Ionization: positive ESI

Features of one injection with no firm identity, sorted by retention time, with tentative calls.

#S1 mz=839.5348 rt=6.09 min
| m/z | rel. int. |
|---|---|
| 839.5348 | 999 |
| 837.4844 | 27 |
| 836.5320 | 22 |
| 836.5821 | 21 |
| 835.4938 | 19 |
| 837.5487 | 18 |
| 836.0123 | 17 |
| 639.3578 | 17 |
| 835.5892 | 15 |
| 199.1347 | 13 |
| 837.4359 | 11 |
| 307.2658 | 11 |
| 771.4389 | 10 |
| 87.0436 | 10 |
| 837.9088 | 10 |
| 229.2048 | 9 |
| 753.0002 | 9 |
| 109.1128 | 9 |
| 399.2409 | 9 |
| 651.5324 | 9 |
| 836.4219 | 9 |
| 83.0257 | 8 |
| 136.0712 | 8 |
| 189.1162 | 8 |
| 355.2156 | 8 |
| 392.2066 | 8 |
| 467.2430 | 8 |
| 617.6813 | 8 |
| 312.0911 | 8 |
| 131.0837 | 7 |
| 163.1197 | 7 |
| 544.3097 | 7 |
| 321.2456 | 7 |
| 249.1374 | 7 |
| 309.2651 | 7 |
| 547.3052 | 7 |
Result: Ion formula probably C40H80NaO16+. Another ion of the same compound would help confirm this.

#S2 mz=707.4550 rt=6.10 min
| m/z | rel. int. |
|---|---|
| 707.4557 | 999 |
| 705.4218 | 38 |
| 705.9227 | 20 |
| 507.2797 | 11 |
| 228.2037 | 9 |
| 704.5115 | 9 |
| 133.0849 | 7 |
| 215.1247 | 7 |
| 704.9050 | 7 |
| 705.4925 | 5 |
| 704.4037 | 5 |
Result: Ion formula probably C34H68NaO13+. This scan alone may not settle the call.

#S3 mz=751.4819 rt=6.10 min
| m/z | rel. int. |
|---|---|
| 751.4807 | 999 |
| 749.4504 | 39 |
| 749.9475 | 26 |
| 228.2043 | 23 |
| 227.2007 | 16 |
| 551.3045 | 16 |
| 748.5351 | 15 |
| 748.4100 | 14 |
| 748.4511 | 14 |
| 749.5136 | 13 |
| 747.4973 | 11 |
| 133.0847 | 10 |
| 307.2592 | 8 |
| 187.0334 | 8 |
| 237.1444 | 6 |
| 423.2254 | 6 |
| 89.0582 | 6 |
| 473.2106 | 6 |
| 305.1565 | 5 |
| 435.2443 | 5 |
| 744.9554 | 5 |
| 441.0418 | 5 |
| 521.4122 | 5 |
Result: Ion formula probably C36H72NaO14+. This scan alone may not settle the call.

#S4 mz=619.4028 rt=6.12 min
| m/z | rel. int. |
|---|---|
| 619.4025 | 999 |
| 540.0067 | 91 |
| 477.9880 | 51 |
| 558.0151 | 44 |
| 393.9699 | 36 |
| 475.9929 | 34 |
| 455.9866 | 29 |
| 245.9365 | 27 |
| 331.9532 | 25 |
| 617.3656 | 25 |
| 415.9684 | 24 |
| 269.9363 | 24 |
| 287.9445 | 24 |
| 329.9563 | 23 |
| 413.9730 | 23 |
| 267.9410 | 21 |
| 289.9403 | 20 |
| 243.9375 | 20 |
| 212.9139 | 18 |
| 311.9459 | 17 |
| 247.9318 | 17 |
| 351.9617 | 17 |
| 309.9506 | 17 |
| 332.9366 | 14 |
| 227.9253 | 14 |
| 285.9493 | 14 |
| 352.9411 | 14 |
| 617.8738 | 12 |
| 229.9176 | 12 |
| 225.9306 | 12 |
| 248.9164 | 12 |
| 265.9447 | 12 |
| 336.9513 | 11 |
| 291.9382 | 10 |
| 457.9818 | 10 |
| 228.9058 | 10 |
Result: Ion formula probably C30H60NaO11+. This scan alone may not settle the call.

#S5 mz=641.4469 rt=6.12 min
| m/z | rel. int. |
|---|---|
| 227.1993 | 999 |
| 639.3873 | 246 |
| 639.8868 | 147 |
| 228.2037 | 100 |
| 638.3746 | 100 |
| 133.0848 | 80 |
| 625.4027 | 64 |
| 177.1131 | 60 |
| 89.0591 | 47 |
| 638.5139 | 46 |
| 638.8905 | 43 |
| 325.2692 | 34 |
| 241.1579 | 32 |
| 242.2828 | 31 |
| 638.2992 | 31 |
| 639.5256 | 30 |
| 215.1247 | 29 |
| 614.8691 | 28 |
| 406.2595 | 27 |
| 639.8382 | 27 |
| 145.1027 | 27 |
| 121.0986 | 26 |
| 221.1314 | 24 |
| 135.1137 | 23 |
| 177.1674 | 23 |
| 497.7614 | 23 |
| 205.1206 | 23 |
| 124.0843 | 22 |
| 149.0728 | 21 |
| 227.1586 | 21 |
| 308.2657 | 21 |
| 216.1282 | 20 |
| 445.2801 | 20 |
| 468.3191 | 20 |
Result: Ion formula probably C32H65O12+. Another ion of the same compound would help confirm this.
Assigned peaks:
- 89.0591 C4H9O2+
- 133.0848 C6H13O3+
- 227.1993 C14H27O2+

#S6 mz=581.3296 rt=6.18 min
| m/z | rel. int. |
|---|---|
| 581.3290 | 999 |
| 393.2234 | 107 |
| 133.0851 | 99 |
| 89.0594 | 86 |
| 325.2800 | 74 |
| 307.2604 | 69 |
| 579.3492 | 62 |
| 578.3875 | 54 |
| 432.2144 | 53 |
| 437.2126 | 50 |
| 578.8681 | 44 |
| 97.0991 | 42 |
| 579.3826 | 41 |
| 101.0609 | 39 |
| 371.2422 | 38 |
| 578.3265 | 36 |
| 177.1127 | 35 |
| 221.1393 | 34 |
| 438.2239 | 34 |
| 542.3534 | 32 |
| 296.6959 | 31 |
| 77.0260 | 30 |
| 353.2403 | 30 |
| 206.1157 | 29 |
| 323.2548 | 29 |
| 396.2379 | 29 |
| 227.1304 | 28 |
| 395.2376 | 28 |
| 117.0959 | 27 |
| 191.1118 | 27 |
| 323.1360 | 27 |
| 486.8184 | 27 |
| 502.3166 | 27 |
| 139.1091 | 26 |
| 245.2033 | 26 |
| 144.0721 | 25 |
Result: The ion is C29H50NaO10+. This scan alone may not settle the call.

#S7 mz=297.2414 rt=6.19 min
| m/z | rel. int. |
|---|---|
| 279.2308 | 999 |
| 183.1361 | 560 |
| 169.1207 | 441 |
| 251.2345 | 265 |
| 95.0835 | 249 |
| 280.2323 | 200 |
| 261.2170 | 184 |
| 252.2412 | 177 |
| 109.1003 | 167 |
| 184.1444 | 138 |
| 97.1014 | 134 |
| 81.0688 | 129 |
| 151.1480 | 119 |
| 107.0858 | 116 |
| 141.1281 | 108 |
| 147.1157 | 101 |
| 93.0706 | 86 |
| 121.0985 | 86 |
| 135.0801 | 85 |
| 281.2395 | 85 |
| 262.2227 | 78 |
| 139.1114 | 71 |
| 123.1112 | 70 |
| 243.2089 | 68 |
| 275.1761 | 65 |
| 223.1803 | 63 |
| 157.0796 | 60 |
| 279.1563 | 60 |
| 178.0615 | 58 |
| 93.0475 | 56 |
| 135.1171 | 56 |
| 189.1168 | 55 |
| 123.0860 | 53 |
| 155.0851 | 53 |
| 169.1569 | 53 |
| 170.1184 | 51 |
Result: The ion is C18H33O3+. This scan alone may not settle the call.

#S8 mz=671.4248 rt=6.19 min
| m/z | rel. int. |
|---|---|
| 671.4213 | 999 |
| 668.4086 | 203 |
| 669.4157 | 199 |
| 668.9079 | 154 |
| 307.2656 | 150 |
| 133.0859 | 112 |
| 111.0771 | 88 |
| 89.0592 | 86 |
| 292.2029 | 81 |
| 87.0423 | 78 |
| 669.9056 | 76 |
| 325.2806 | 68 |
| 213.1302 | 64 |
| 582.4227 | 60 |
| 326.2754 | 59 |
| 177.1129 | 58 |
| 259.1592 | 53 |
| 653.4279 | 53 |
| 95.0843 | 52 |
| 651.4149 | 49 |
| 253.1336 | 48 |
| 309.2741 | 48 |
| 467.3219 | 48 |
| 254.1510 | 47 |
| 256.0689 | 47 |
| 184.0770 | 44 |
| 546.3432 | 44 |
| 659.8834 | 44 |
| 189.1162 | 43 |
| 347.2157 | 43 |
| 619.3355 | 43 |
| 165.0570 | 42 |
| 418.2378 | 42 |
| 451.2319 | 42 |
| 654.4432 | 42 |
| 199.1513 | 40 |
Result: Small ions: 133.0859 C6H13O3+, 89.0592 C4H9O2+. Often a marker: 133.0859 (polyethylene glycol unit), 89.0592 (polyethylene glycol unit); isomers are possible. No formula scored well. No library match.

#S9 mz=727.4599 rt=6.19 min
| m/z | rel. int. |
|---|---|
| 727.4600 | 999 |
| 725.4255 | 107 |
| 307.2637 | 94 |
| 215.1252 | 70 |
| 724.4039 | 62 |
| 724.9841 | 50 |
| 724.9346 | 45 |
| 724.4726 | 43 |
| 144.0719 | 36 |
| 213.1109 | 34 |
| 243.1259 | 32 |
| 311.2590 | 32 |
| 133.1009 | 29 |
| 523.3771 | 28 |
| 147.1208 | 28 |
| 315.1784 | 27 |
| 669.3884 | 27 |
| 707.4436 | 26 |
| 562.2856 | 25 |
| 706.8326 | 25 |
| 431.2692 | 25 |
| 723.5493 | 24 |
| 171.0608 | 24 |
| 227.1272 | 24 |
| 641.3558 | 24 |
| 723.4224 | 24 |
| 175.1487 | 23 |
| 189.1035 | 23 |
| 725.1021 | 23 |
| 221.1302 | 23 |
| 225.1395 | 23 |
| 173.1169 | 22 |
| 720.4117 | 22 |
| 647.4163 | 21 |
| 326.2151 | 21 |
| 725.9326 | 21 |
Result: Ion formula probably C39H67O12+. This scan alone may not settle the call.

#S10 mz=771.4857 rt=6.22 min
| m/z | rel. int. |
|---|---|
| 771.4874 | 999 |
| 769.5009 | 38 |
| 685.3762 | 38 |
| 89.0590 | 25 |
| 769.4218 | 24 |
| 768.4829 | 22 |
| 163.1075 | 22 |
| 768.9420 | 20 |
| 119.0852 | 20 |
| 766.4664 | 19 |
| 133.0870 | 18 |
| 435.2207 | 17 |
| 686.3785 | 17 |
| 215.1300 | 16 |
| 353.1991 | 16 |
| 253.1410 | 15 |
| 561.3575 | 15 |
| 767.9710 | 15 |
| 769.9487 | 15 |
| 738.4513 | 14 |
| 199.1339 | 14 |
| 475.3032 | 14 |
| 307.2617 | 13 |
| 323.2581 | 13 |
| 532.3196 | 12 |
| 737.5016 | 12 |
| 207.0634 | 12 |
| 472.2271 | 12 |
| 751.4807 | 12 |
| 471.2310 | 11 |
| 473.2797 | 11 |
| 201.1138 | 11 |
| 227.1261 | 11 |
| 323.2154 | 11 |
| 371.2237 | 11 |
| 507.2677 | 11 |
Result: Ion formula probably C41H71O13+. This scan alone may not settle the call.

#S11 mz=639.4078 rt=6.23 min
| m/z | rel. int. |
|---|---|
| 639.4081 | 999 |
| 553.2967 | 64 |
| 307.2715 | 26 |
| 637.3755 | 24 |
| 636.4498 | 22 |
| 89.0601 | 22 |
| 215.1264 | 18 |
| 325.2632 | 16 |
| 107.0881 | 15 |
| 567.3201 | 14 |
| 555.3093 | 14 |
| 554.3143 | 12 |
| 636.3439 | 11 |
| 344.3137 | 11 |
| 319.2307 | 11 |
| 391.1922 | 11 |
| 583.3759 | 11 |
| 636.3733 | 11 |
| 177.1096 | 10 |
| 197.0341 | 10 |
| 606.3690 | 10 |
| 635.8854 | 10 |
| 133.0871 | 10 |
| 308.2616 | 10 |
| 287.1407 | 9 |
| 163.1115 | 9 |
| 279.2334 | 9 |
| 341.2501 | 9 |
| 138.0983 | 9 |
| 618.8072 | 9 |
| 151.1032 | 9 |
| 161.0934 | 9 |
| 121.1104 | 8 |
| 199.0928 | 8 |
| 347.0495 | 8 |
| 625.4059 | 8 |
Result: Ion formula probably C33H60NaO10+. This scan alone may not settle the call.

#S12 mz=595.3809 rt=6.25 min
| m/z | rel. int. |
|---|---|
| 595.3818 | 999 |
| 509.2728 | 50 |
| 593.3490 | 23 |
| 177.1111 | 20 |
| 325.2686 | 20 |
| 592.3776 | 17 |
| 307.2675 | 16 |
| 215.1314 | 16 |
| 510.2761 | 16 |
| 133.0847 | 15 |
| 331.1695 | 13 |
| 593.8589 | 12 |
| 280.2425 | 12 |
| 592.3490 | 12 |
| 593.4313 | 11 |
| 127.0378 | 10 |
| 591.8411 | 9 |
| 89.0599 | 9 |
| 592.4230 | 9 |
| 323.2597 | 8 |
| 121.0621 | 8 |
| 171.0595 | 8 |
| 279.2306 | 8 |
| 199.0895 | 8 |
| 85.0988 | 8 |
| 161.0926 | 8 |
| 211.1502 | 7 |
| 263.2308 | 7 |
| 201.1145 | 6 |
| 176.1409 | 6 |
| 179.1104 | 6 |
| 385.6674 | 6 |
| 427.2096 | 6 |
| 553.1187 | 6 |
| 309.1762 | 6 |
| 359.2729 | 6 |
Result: Ion formula probably C33H55O9+. This scan alone may not settle the call.

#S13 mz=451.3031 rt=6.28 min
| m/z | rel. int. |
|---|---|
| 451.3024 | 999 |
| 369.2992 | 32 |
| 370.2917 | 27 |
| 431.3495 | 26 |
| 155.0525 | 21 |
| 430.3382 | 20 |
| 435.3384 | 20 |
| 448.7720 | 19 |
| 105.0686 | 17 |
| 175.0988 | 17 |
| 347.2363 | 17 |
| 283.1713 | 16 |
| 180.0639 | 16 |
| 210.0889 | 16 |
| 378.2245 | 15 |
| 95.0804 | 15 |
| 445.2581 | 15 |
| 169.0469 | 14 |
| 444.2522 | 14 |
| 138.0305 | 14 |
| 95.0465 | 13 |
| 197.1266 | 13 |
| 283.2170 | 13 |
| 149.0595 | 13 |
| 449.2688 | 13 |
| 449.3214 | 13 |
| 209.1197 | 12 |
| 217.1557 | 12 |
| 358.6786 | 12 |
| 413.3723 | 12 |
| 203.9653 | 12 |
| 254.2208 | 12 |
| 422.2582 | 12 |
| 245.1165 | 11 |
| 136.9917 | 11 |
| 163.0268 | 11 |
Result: Ion formula probably C24H44NaO6+.

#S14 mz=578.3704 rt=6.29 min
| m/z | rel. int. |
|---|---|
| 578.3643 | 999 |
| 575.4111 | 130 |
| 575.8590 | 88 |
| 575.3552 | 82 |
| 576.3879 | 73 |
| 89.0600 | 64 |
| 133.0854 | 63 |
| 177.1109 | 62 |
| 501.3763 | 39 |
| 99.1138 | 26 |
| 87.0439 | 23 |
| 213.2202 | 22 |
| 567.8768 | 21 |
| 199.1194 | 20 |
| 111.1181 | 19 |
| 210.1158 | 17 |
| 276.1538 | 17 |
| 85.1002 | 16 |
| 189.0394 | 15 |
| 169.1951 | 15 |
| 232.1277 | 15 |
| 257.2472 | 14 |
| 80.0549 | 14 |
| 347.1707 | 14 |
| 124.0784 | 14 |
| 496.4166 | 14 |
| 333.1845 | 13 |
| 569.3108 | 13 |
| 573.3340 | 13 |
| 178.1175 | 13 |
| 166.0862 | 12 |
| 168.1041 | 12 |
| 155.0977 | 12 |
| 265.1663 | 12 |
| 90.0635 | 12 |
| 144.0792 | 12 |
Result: Small ions: 169.1951 C12H25+, 89.0600 C4H9O2+, 87.0439 C4H7O2+. Often a marker: 89.0600 (polyethylene glycol unit); isomers are possible. No formula scored well. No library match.

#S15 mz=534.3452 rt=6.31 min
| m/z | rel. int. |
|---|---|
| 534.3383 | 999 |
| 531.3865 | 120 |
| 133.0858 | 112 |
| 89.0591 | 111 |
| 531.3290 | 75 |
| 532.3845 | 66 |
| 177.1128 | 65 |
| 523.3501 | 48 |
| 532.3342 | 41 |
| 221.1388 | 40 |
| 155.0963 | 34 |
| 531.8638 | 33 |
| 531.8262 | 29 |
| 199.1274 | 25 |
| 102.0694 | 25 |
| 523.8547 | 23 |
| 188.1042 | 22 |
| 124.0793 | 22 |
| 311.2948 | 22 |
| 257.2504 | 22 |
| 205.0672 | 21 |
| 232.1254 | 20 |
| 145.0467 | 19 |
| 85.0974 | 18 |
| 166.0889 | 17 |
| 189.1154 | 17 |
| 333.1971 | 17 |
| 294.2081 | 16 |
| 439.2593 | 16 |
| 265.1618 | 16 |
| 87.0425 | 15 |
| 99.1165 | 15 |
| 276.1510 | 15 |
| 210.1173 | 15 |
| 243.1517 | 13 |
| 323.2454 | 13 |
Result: Small ions: 133.0858 C6H13O3+, 99.1165 C7H15+, 89.0591 C4H9O2+. Often a marker: 133.0858 (polyethylene glycol unit), 89.0591 (polyethylene glycol unit); isomers are possible. No formula scored well. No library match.
